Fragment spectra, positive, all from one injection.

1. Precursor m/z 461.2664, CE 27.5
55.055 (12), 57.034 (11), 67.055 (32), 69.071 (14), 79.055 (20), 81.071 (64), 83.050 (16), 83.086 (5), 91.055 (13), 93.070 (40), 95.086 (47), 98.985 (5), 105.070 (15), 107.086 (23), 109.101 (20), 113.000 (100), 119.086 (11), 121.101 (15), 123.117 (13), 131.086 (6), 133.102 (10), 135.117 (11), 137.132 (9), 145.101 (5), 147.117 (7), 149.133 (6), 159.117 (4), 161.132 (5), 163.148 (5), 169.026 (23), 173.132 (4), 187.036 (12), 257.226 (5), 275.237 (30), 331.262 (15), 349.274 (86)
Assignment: Tentative formulas, best first: C23H42O7P+ (77% of fragment height); C25H42KO5+ (77% of fragment height); C28H38NaO4+ (80% of fragment height). The first would be C23H41O7P as [M+H]+. Assuming C23H42O7P+: main product ions: 349.274 C22H37O3+, 275.237 C19H31O+, 257.226 C19H29+, 187.036 C4H12O6P+, 173.132 C13H17+, 169.026 C4H10O5P+, 163.148 C12H19+, 161.132 C12H17+, 159.117 C12H15+, 149.133 C11H17+, 147.117 C11H15+, 145.101 C11H13+, 137.132 C10H17+, 135.117 C10H15+, 133.102 C10H13+, 131.086 C10H11+, 123.117 C9H15+, 121.101 C9H13+, 119.086 C9H11+, 113.000 CH6O4P+, 109.101 C8H13+, 107.086 C8H11+, 105.070 C8H9+, 98.985 H4O4P+, 95.086 C7H11+, 93.070 C7H9+, 91.055 C7H7+, 83.086 C6H11+, 83.050 C5H7O+, 81.071 C6H9+, 79.055 C6H7+, 69.071 C5H9+, 67.055 C5H7+, 57.034 C3H5O+, 55.055 C4H7+.

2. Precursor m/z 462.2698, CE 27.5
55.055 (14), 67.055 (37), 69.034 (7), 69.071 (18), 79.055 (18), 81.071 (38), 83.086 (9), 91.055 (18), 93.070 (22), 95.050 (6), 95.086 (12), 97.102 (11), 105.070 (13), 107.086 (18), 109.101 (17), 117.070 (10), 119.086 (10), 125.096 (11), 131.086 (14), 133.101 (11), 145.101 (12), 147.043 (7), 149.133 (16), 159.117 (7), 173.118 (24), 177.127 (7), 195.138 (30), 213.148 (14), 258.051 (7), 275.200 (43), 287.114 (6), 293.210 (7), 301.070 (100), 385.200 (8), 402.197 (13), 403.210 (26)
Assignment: Low-mass fragments fit 173.118 C9H17O3+, 159.117 C12H15+, 149.133 C11H17+, 145.101 C11H13+, 133.101 C10H13+, 131.086 C10H11+, 125.096 C8H13O+, 119.086 C9H11+, 117.070 C9H9+, 109.101 C8H13+, 107.086 C8H11+, 105.070 C8H9+, 97.102 C7H13+, 95.086 C7H11+, 95.050 C6H7O+, 93.070 C7H9+, 91.055 C7H7+, 83.086 C6H11+, 81.071 C6H9+, 79.055 C6H7+.

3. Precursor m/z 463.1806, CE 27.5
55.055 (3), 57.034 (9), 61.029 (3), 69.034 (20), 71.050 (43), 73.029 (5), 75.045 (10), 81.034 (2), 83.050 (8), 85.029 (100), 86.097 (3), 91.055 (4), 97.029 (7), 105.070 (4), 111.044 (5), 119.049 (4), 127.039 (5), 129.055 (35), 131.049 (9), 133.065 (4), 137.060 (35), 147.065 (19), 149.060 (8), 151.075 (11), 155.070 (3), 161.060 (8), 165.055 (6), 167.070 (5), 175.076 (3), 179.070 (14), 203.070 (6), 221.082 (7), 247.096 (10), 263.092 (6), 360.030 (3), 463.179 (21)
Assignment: Likely Forsythoside E, CC1OC(OCC2OC(OCCc3ccc(O)c(O)c3)C(O)C(O)C2O)C(O)C(O)C1O or a close isomer (C20H30O12, [M+H]+). (p = 0.85).
Annotated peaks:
57.034: C3H5O+
69.034: C4H5O+
71.050: C4H7O+
73.029: C3H5O2+
75.045: C3H7O2+
83.050: C5H7O+
85.029: C4H5O2+
91.055: C7H7+
97.029: C5H5O2+
111.044: C6H7O2+
127.039: C6H7O3+
129.055: C6H9O3+
131.049: C9H7O+
133.065: C9H9O+
137.060: C8H9O2+
147.065: C6H11O4+
149.060: C9H9O2+
151.075: C9H11O2+
161.060: C10H9O2+
165.055: C9H9O3+
167.070: C9H11O3+
179.070: C10H11O3+
203.070: C12H11O3+
221.082: C12H13O4+
247.096: C14H15O4+
463.179: C20H31O12+ (precursor)

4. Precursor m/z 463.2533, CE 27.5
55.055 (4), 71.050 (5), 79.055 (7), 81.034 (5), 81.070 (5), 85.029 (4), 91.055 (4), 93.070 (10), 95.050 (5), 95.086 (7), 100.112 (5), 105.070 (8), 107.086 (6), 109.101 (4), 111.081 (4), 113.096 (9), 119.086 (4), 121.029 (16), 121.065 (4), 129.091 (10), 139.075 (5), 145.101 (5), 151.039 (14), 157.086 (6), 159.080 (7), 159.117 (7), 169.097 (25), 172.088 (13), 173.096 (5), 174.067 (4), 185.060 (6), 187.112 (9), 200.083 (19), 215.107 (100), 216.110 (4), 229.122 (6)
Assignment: Low-mass fragments fit 169.097 C8H13N2O2+, 159.117 C12H15+, 129.091 C7H13O2+, 113.096 C7H13O+, 107.086 C8H11+, 105.070 C8H9+, 100.112 C6H14N+, 95.086 C7H11+, 93.070 C7H9+.

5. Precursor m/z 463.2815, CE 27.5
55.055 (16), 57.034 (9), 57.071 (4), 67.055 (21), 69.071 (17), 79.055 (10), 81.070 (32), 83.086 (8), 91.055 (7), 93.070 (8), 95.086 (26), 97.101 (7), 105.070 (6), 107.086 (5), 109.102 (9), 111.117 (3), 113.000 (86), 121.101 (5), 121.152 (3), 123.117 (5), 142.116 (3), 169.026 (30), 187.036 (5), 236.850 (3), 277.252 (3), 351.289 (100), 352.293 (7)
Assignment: Tentative formulas, best first: C23H44O7P+ (70% of fragment height). The first would be C23H43O7P as [M+H]+. Assuming C23H44O7P+: main product ions: 351.289 C22H39O3+, 187.036 C4H12O6P+, 169.026 C4H10O5P+, 123.117 C9H15+, 121.101 C9H13+, 113.000 CH6O4P+, 109.102 C8H13+, 107.086 C8H11+, 105.070 C8H9+, 97.101 C7H13+, 95.086 C7H11+, 93.070 C7H9+, 91.055 C7H7+, 83.086 C6H11+, 81.070 C6H9+, 79.055 C6H7+, 69.071 C5H9+, 67.055 C5H7+, 57.071 C4H9+, 57.034 C3H5O+, 55.055 C4H7+.

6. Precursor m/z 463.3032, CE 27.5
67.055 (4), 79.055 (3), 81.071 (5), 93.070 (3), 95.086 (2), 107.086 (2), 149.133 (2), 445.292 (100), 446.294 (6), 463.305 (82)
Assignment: C25H44NaO6+; most likely C25H44O6 as [M+Na]+. No structure assigned. (p = 0.83).
Annotated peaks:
81.071: C6H9+
445.292: C25H42NaO5+ loss of H2O
463.305: C25H44NaO6+ (precursor)

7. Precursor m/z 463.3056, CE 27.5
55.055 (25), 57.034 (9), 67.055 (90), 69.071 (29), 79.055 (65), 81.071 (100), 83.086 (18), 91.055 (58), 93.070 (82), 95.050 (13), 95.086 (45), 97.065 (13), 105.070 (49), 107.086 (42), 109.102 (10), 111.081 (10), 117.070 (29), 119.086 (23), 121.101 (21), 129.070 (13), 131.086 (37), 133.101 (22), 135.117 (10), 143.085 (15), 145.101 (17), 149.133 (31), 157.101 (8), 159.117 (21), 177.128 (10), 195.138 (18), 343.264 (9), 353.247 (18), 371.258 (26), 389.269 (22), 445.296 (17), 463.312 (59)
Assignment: Mass differences fit H2O to 445.296. Low-mass fragments fit 159.117 C12H15+, 149.133 C11H17+, 145.101 C11H13+, 143.085 C11H11+, 135.117 C10H15+, 133.101 C10H13+, 131.086 C10H11+, 129.070 C10H9+, 121.101 C9H13+, 119.086 C9H11+, 117.070 C9H9+, 111.081 C7H11O+, 109.102 C8H13+, 107.086 C8H11+, 105.070 C8H9+, 97.065 C6H9O+, 95.086 C7H11+, 95.050 C6H7O+, 93.070 C7H9+, 91.055 C7H7+, 83.086 C6H11+, 81.071 C6H9+.

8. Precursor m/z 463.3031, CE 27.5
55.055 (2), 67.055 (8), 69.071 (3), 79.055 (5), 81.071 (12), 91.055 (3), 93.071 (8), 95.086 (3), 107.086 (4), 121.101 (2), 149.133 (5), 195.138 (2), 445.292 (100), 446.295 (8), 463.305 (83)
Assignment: C25H44NaO6+; most likely C25H44O6 as [M+Na]+. No structure assigned. (p = 0.82).
Annotated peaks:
67.055: C5H7+
79.055: C6H7+
81.071: C6H9+
93.071: C7H9+
107.086: C8H11+
149.133: C11H17+
445.292: C25H42NaO5+ loss of H2O
463.305: C25H44NaO6+ (precursor)

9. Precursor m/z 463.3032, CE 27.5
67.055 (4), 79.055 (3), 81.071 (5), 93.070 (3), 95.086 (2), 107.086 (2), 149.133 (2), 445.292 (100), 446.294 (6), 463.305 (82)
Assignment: C25H44NaO6+; most likely C25H44O6 as [M+Na]+. No structure assigned. (p = 0.83).
Annotated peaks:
81.071: C6H9+
445.292: C25H42NaO5+ loss of H2O
463.305: C25H44NaO6+ (precursor)

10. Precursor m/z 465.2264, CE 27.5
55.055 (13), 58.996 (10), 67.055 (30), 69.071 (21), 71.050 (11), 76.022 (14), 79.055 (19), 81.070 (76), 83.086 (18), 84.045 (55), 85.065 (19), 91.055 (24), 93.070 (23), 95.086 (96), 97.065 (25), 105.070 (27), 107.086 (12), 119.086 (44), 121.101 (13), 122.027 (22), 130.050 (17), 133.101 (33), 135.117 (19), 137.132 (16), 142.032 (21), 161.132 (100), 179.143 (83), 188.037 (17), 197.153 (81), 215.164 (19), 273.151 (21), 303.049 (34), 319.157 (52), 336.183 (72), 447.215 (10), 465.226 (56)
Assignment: Tentative formulas, best first: C20H37N2O8S+ (85% of fragment height). Assuming C20H37N2O8S+: fragments: 336.183 C15H30NO5S+, 319.157 C15H27O5S+, 215.164 C12H23O3+, 197.153 C12H21O2+, 188.037 C7H10NO3S+, 179.143 C12H19O+, 161.132 C12H17+, 142.032 C6H8NOS+, 137.132 C10H17+, 135.117 C10H15+, 133.101 C10H13+, 130.050 C5H8NO3+, 122.027 C3H8NO2S+, 121.101 C9H13+, 119.086 C9H11+, 107.086 C8H11+, 105.070 C8H9+, 97.065 C6H9O+, 95.086 C7H11+, 93.070 C7H9+, 91.055 C7H7+, 85.065 C5H9O+, 84.045 C4H6NO+, 83.086 C6H11+, 81.070 C6H9+, 79.055 C6H7+, 76.022 C2H6NS+, 71.050 C4H7O+, 69.071 C5H9+, 67.055 C5H7+, 58.996 C2H3S+, 55.055 C4H7+. Mass differences fit C5H7NO3 to 336.183.

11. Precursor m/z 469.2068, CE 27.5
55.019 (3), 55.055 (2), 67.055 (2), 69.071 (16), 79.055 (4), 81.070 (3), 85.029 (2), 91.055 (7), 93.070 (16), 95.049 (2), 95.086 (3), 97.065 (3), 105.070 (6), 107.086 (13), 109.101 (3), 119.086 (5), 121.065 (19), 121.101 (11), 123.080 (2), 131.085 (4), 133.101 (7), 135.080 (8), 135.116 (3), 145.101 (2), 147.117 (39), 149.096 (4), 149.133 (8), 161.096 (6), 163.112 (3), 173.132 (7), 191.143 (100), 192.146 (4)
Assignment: Tentative composition C23H33O10+. (p = 0.70).
Annotated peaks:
69.071: C5H9+
91.055: C7H7+
93.070: C7H9+
105.070: C8H9+
107.086: C8H11+
119.086: C9H11+
121.065: C8H9O+
121.101: C9H13+
131.085: C10H11+
133.101: C10H13+
135.080: C9H11O+
147.117: C11H15+
149.133: C11H17+
161.096: C11H13O+
173.132: C13H17+
191.143: C13H19O+

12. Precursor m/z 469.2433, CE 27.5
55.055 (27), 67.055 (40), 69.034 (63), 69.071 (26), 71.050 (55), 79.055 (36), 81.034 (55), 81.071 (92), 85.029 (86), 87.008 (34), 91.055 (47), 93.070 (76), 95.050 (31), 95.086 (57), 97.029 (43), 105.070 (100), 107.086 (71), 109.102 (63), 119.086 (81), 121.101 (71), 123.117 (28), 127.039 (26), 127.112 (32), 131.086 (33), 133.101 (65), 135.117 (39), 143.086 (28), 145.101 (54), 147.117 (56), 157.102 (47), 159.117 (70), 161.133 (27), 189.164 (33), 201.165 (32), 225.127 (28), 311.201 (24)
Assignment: C24H37O9+; most likely C24H36O9 as [M+H]+. No structure assigned. (p = 0.80).
Annotated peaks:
55.055: C4H7+
67.055: C5H7+
69.034: C4H5O+
69.071: C5H9+
71.050: C4H7O+
79.055: C6H7+
81.034: C5H5O+
81.071: C6H9+
85.029: C4H5O2+
87.008: C3H3O3+
91.055: C7H7+
93.070: C7H9+
95.050: C6H7O+
95.086: C7H11+
97.029: C5H5O2+
105.070: C8H9+
107.086: C8H11+
109.102: C8H13+
119.086: C9H11+
121.101: C9H13+
123.117: C9H15+
127.039: C6H7O3+
127.112: C8H15O+
131.086: C10H11+
133.101: C10H13+
135.117: C10H15+
143.086: C11H11+
145.101: C11H13+
147.117: C11H15+
157.102: C12H13+
159.117: C12H15+
161.133: C12H17+
189.164: C14H21+
201.165: C15H21+
225.127: C16H17O+
311.201: C21H27O2+

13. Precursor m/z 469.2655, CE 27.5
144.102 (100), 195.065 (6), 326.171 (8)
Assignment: Tentative formulas, best first: C22H37N4O7+ (82% of fragment height). Low-mass fragments fit 144.102 C7H14NO2+.

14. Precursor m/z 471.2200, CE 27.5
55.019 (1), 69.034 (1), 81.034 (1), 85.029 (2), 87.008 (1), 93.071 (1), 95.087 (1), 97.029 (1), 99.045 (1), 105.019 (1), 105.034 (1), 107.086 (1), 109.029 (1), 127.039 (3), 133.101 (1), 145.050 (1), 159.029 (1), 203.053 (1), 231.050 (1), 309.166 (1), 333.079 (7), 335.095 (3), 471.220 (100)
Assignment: C21H36NaO10+; most likely C21H36O10 as [M+Na]+. No structure assigned. (p = 0.72).
Annotated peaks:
55.019: C3H3O+
69.034: C4H5O+
81.034: C5H5O+
85.029: C4H5O2+
87.008: C3H3O3+
93.071: C7H9+
95.087: C7H11+
97.029: C5H5O2+
99.045: C5H7O2+
105.019: C3H5O4+
105.034: C7H5O+
107.086: C8H11+
109.029: C6H5O2+
127.039: C6H7O3+
133.101: C10H13+
145.050: C6H9O4+
159.029: C6H7O5+
203.053: C6H12NaO6+
231.050: C9H11O7+
333.079: C11H18NaO10+
335.095: C11H20NaO10+
471.220: C21H36NaO10+ (precursor)
Chance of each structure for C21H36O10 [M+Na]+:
Linalyl beta-vicianoside, C=CC(C)(CCC=C(C)C)OC1OC(COC2OCC(O)C(O)C2O)C(O)C(O)C1O 27%
C=CC(C)(CCC=C(C)C)OC1OC(COC2OC(CO)C(O)C2O)C(O)C(O)C1O 8%
C=CC(C)(CCC=C(C)C)OC1OC(COC2OCC(O)(CO)C2O)C(O)C(O)C1O 3%
other 62%

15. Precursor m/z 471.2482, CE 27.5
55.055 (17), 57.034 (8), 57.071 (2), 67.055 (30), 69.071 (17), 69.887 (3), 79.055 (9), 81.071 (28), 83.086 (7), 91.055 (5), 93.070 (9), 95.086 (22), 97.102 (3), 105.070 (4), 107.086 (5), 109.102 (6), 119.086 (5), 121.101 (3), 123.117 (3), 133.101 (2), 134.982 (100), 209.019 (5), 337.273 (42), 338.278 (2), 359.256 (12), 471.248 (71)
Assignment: Tentatively CCCCCC=CCC=CCCCCCCCC(=O)OCC(O)COP(=O)(O)OC or a related isomer (C22H41O7P, [M+Na]+). (p = 0.57).
Annotated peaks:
55.055: C4H7+
57.034: C3H5O+
67.055: C5H7+
69.071: C5H9+
79.055: C6H7+
81.071: C6H9+
83.086: C6H11+
91.055: C7H7+
93.070: C7H9+
95.086: C7H11+
105.070: C8H9+
107.086: C8H11+
109.102: C8H13+
119.086: C9H11+
134.982: CH5NaO4P+
209.019: C4H11NaO6P+
337.273: C21H37O3+
359.256: C21H36NaO3+
471.248: C22H41NaO7P+ (precursor)
Chance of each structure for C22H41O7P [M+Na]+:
CCCCCC=CCC=CCCCCCCCC(=O)OCC(O)COP(=O)(O)OC 57%
CCCCCC=CCC=CCCCCCCCC(=O)OC(CO)COP(=O)(O)OC (in silico) 4%
other 39%

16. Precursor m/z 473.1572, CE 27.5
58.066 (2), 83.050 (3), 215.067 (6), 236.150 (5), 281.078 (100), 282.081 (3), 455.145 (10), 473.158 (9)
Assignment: Tentative formulas, best first: C24H29N2O4S2+ (68% of fragment height).

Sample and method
Organism listed for the study: Leonurus japonicus
MS platform: Q Exactive
Study: Reference metabolome of Leonurus japonicus, several tissues, redundant spectra removed
